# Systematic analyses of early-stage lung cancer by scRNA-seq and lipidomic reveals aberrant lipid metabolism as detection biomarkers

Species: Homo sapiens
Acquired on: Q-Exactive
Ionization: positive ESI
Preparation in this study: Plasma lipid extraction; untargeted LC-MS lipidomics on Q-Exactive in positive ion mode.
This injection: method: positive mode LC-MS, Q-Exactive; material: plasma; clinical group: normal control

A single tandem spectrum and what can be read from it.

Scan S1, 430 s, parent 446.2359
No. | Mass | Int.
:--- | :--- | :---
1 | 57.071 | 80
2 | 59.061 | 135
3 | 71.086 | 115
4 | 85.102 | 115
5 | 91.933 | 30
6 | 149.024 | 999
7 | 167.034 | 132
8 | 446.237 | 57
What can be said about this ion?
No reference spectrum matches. Formula: undetermined. Fragments with one fitting formula: 85.102 C6H13+, 71.086 C5H11+, 59.061 C2H7N2+, 57.071 C4H9+.
